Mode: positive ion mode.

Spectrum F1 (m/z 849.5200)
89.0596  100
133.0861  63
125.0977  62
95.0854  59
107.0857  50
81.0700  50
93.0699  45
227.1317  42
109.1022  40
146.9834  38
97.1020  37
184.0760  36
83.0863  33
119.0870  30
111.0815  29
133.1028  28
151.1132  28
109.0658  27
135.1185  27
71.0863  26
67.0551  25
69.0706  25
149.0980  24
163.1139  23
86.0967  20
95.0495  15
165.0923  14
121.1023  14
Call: Fragments with one fitting formula: 165.0923 C10H13O2+, 121.1023 C9H13+, 111.0815 C7H11O+, 109.1022 C8H13+, 109.0658 C7H9O+, 107.0857 C8H11+, 97.1020 C7H13+, 95.0854 C7H11+, 93.0699 C7H9+, 89.0596 C4H9O2+, 86.0967 C5H12N+, 83.0863 C6H11+, 81.0700 C6H9+, 71.0863 C5H11+, 69.0706 C5H9+, 67.0551 C5H7+. Possible markers: 89.0596 (polyethylene glycol unit). Formula: undetermined. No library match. RT = 333 s

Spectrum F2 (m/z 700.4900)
125.0961  100
89.0596  94
81.0699  93 C6H9+
95.0854  89 C7H11+
97.1010  74 C7H13+
227.1311  71
109.1011  62 C8H13+
133.0859  58
107.0855  53 C8H11+
57.0703  52 C4H9+
93.0698  52 C7H9+
71.0858  49 C5H11+
83.0863  47 C6H11+
111.0805  47 C7H11O+
121.1011  46 C9H13+
69.0701  45 C5H9+
189.1147  44
447.3465  42 C28H47O4+
339.2897  42 C21H39O3+
67.0545  40 C5H7+
123.0804  40
95.0493  36 C6H7O+
109.0648  36 C7H9O+
135.1185  34
133.1011  33 C10H13+
123.1184  31
119.0856  31 C9H11+
55.0551  30 C4H7+
Call: Best ion formula, uncertain: C38H71NO8P+. (p = 0.51). RT = 336 s

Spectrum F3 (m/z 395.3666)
395.3674  100 precursor
81.0699  85 C6H9+
145.1011  71 C11H13+
159.1166  55 C12H15+
95.0854  55 C7H11+
133.1012  52 C10H13+
147.1168  51 C11H15+
71.0857  47 C5H11+
57.0703  41 C4H9+
109.1012  41 C8H13+
69.0701  35 C5H9+
105.0699  29 C8H9+
85.1020  29 C6H13+
107.0854  29 C8H11+
83.0856  28 C6H11+
97.1010  27 C7H13+
379.3134  26
173.1348  24
93.0697  24 C7H9+
119.0857  24 C9H11+
67.0545  24 C5H7+
121.1026  22
111.1168  20 C8H15+
123.1183  20
131.0856  19 C10H11+
135.1173  19 C10H15+
378.3008  18
161.1345  17
Call: Ion C29H47+, likely [M+H-2H2O]+ of C29H50O2; structure open. Class: Steroids and steroid derivatives. (p = 0.86). RT = 335 s

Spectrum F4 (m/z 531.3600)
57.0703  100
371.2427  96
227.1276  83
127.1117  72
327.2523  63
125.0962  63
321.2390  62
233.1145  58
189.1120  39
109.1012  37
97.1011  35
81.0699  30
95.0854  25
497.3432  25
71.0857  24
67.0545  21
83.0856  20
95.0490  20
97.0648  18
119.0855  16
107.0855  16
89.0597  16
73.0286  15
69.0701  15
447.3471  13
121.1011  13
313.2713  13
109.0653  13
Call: Fragments with one fitting formula: 121.1011 C9H13+, 119.0855 C9H11+, 109.1012 C8H13+, 107.0855 C8H11+, 97.1011 C7H13+, 95.0854 C7H11+, 89.0597 C4H9O2+, 83.0856 C6H11+, 81.0699 C6H9+, 73.0286 C3H5O2+, 71.0857 C5H11+, 69.0701 C5H9+, 67.0545 C5H7+, 57.0703 C4H9+. Possible markers: 89.0597 (polyethylene glycol unit). Formula: undetermined. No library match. RT = 337 s

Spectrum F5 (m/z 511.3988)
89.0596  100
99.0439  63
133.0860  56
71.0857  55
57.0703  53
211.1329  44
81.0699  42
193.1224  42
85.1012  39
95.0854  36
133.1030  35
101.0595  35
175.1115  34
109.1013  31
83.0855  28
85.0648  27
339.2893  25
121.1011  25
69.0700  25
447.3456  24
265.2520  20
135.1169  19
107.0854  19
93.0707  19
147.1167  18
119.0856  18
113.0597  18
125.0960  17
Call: Ranked ion formulas (unconfirmed): C30H55O6+ 0.73. Top candidate: [M+H]+ of C30H54O6. If C30H55O6+: peaks explained: 447.3456 C28H47O4+, 339.2893 C21H39O3+, 265.2520 C18H33O+, 211.1329 C12H19O3+, 193.1224 C12H17O2+, 175.1115 C12H15O+, 147.1167 C11H15+, 135.1169 C10H15+, 121.1011 C9H13+, 119.0856 C9H11+, 113.0597 C6H9O2+, 109.1013 C8H13+, 107.0854 C8H11+, 101.0595 C5H9O2+, 99.0439 C5H7O2+, 95.0854 C7H11+, 93.0707 C7H9+, 85.1012 C6H13+, 85.0648 C5H9O+, 83.0855 C6H11+, 81.0699 C6H9+, 71.0857 C5H11+, 69.0700 C5H9+, 57.0703 C4H9+. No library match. RT = 336 s

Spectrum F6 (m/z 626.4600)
89.0596  100
133.0860  60
81.0699  39 C6H9+
293.1743  38 C17H25O4+
95.0853  38 C7H11+
99.0439  37 C5H7O2+
109.1011  34 C8H13+
183.1042  31
93.0697  27 C7H9+
149.0960  27 C10H13O+
125.0961  26
167.1066  26 C10H15O2+
107.0854  23 C8H11+
153.0909  23 C9H13O2+
71.0857  22 C5H11+
165.0909  22 C10H13O2+
121.1011  21 C9H13+
109.0649  21 C7H9O+
283.2622  20 C18H35O2+
119.0855  19 C9H11+
111.0803  19 C7H11O+
447.3478  18 C28H47O4+
177.1127  17
195.1016  17 C11H15O3+
95.0491  17 C6H7O+
163.1115  17 C11H15O+
133.1027  16
151.1116  16 C10H15O+
Call: Best ion formula, uncertain: C35H64NO8+. (p = 0.67). RT = 334 s

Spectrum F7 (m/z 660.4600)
227.1275  100 C12H19O4+
125.0962  71
189.1123  60 C9H17O4+
97.1012  50 C7H13+
95.0855  36 C7H11+
81.0700  31 C6H9+
455.3354  29
107.0855  29 C8H11+
83.0856  27 C6H11+
397.2227  27
109.1011  26 C8H13+
71.0857  25 C5H11+
57.0703  22 C4H9+
415.2323  21
67.0545  21 C5H7+
333.1679  19
69.0702  18 C5H9+
109.0649  18 C7H9O+
660.4545  18 precursor
97.0648  18 C6H9O+
73.0285  17 C3H5O2+
89.0596  17
135.0822  16
93.0697  16 C7H9+
153.0909  16 C9H13O2+
85.1012  15 C6H13+
625.4434  14
111.0816  14 C7H11O+
Call: Best ion formula, uncertain: C35H67NO8P+. This spectrum alone may not be enough to confirm it. (p = 0.61). RT = 340 s

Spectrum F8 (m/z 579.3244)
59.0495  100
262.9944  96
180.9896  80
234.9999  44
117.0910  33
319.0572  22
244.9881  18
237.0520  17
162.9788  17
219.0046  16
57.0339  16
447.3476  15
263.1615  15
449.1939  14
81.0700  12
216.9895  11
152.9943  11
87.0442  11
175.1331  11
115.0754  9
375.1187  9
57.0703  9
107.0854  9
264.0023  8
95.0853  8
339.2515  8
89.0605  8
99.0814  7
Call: Fragments with one fitting formula: 107.0854 C8H11+, 99.0814 C6H11O+, 95.0853 C7H11+, 89.0605 C4H9O2+, 87.0442 C4H7O2+, 81.0700 C6H9+, 59.0495 C3H7O+, 57.0703 C4H9+, 57.0339 C3H5O+. Formula: undetermined. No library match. RT = 337 s

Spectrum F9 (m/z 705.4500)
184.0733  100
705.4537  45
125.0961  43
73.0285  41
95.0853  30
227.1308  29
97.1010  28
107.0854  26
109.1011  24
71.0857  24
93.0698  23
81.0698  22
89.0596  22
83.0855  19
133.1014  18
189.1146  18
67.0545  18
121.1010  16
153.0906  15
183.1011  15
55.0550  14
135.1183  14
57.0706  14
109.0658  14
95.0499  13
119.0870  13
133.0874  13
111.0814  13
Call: Fragments with one fitting formula: 133.1014 C10H13+, 121.1010 C9H13+, 111.0814 C7H11O+, 109.1011 C8H13+, 109.0658 C7H9O+, 107.0854 C8H11+, 97.1010 C7H13+, 95.0853 C7H11+, 95.0499 C6H7O+, 93.0698 C7H9+, 89.0596 C4H9O2+, 83.0855 C6H11+, 81.0698 C6H9+, 73.0285 C3H5O2+, 71.0857 C5H11+, 67.0545 C5H7+, 57.0706 C4H9+, 55.0550 C4H7+. Possible markers: 89.0596 (polyethylene glycol unit). Formula: undetermined. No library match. RT = 333 s

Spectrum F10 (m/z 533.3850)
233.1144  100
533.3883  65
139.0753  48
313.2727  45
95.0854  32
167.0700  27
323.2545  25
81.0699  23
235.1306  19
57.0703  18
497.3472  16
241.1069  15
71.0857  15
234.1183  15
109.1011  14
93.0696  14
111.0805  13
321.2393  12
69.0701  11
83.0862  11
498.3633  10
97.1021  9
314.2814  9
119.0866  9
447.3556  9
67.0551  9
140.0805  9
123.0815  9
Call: Fragments with one fitting formula: 119.0866 C9H11+, 109.1011 C8H13+, 97.1021 C7H13+, 95.0854 C7H11+, 93.0696 C7H9+, 83.0862 C6H11+, 81.0699 C6H9+, 71.0857 C5H11+, 69.0701 C5H9+, 67.0551 C5H7+, 57.0703 C4H9+. Formula: undetermined. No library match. RT = 336 s

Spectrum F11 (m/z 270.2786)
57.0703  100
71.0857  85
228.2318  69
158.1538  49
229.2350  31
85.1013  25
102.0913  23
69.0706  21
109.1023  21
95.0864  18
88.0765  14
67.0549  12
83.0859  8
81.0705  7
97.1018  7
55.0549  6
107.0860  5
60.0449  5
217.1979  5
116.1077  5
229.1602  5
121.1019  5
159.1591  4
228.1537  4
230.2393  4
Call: Losses from the precursor: C3H6 to 228.2318. Ranked ion formulas (unconfirmed): C17H36NO+ 0.76. Top candidate: [M+H]+ of C17H35NO. If C17H36NO+: fragments: 228.2318 C14H30NO+, 158.1538 C9H20NO+, 121.1019 C9H13+, 116.1077 C6H14NO+, 109.1023 C8H13+, 107.0860 C8H11+, 102.0913 C5H12NO+, 97.1018 C7H13+, 95.0864 C7H11+, 88.0765 C4H10NO+, 85.1013 C6H13+, 83.0859 C6H11+, 81.0705 C6H9+, 71.0857 C5H11+, 69.0706 C5H9+, 67.0549 C5H7+, 60.0449 C2H6NO+, 57.0703 C4H9+, 55.0549 C4H7+. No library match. RT = 338 s

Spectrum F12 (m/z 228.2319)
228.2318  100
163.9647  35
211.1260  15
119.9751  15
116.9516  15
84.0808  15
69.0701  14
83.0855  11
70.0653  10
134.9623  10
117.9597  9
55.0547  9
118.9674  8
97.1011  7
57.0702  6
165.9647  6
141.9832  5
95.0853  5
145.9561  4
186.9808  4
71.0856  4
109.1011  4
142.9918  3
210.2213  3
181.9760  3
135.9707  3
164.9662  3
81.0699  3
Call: Ion C14H30NO+, likely [M+H]+ of C14H29NO; structure open. RT = 336 s

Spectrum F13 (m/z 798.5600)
283.2623  100 C18H35O2+
284.2657  20
184.0733  17 C5H15NO4P+
89.0596  15
99.0440  10 C5H7O2+
133.0862  9
95.0856  8 C7H11+
125.0963  7
93.0698  6 C7H9+
81.0699  6 C6H9+
109.1024  6 C8H13+
87.0449  6 C4H7O2+
107.0855  5 C8H11+
283.2333  5
121.1024  5 C9H13+
95.0500  5 C6H7O+
57.0707  4 C4H9+
109.0660  4 C7H9O+
133.1026  4
111.0816  4 C7H11O+
Call: A weak lead: PC 36:4;O, C44H80NO9P, [M+H]+. A better scan would help confirm this. (p = 0.68). RT = 338 s

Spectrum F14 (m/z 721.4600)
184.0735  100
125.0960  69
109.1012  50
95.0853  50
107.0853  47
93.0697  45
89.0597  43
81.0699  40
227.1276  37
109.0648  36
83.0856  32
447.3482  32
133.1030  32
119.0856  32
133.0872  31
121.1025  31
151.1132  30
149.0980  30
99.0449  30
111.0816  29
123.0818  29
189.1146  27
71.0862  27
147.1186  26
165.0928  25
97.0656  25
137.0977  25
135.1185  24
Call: Fragments with one fitting formula: 119.0856 C9H11+, 111.0816 C7H11O+, 109.1012 C8H13+, 107.0853 C8H11+, 99.0449 C5H7O2+, 97.0656 C6H9O+, 95.0853 C7H11+, 93.0697 C7H9+, 89.0597 C4H9O2+, 83.0856 C6H11+, 81.0699 C6H9+, 71.0862 C5H11+. Possible markers: 89.0597 (polyethylene glycol unit). Formula: undetermined. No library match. RT = 333 s

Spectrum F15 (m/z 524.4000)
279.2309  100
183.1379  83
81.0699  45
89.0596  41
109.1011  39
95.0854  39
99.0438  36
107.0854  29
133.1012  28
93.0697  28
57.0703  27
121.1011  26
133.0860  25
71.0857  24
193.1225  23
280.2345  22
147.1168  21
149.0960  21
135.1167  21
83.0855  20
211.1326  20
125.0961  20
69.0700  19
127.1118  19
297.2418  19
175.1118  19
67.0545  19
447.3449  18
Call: Fragments with one fitting formula: 147.1168 C11H15+, 135.1167 C10H15+, 133.1012 C10H13+, 121.1011 C9H13+, 109.1011 C8H13+, 107.0854 C8H11+, 95.0854 C7H11+, 93.0697 C7H9+, 89.0596 C4H9O2+, 83.0855 C6H11+, 81.0699 C6H9+, 71.0857 C5H11+, 69.0700 C5H9+, 67.0545 C5H7+, 57.0703 C4H9+. Possible markers: 89.0596 (polyethylene glycol unit). Formula: undetermined. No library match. RT = 333 s

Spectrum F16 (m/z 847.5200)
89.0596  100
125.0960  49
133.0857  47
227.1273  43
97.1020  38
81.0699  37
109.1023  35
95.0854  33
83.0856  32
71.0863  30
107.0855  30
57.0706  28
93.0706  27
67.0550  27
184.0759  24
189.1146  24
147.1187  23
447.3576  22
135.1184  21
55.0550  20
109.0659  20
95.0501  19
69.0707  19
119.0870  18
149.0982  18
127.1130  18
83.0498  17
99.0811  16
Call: Fragments with one fitting formula: 109.1023 C8H13+, 109.0659 C7H9O+, 107.0855 C8H11+, 99.0811 C6H11O+, 97.1020 C7H13+, 95.0854 C7H11+, 95.0501 C6H7O+, 93.0706 C7H9+, 89.0596 C4H9O2+, 83.0856 C6H11+, 83.0498 C5H7O+, 81.0699 C6H9+, 71.0863 C5H11+, 69.0707 C5H9+, 67.0550 C5H7+, 57.0706 C4H9+, 55.0550 C4H7+. Possible markers: 89.0596 (polyethylene glycol unit). Formula: undetermined. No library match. RT = 334 s

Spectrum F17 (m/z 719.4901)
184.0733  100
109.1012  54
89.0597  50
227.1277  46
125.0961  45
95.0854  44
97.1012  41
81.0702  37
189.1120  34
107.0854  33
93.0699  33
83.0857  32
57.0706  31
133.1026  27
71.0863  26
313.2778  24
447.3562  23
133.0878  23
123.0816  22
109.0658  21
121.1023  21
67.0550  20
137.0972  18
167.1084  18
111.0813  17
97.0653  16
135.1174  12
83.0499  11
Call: Fragments with one fitting formula: 137.0972 C9H13O+, 135.1174 C10H15+, 121.1023 C9H13+, 111.0813 C7H11O+, 109.1012 C8H13+, 109.0658 C7H9O+, 107.0854 C8H11+, 97.1012 C7H13+, 95.0854 C7H11+, 93.0699 C7H9+, 89.0597 C4H9O2+, 83.0857 C6H11+, 83.0499 C5H7O+, 81.0702 C6H9+, 71.0863 C5H11+, 67.0550 C5H7+, 57.0706 C4H9+. Possible markers: 89.0597 (polyethylene glycol unit). Formula: undetermined. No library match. RT = 341 s

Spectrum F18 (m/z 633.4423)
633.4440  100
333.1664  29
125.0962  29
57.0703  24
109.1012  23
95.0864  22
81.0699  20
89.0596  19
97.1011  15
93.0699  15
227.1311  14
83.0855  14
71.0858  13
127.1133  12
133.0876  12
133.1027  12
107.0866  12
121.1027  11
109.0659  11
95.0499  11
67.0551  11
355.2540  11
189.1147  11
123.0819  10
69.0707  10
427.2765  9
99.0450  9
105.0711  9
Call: Fragments with one fitting formula: 109.1012 C8H13+, 109.0659 C7H9O+, 107.0866 C8H11+, 105.0711 C8H9+, 99.0450 C5H7O2+, 97.1011 C7H13+, 95.0864 C7H11+, 95.0499 C6H7O+, 93.0699 C7H9+, 89.0596 C4H9O2+, 83.0855 C6H11+, 81.0699 C6H9+, 71.0858 C5H11+, 69.0707 C5H9+, 67.0551 C5H7+, 57.0703 C4H9+. Possible markers: 89.0596 (polyethylene glycol unit). Formula: undetermined. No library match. RT = 337 s

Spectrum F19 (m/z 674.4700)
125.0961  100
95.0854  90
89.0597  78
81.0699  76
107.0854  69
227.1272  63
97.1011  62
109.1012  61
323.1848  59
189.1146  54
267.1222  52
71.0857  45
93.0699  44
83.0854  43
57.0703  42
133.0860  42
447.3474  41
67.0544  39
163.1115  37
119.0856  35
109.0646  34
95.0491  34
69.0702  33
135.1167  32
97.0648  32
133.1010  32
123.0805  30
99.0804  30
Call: Fragments with one fitting formula: 135.1167 C10H15+, 133.1010 C10H13+, 119.0856 C9H11+, 109.1012 C8H13+, 107.0854 C8H11+, 97.1011 C7H13+, 95.0854 C7H11+, 93.0699 C7H9+, 89.0597 C4H9O2+, 83.0854 C6H11+, 81.0699 C6H9+, 71.0857 C5H11+, 69.0702 C5H9+, 67.0544 C5H7+, 57.0703 C4H9+. Possible markers: 89.0597 (polyethylene glycol unit). Ranked ion formulas (unconfirmed): C36H69NO8P+ 0.13. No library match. RT = 334 s

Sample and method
Sample origin: Homo sapiens
MS platform: Q Exactive
Preparation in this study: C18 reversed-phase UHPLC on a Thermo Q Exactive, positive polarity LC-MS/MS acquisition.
Sample: material: feces; method: C18 RP-UHPLC, positive mode, Q Exactive
Study: ONR HumanStudy
MassIVE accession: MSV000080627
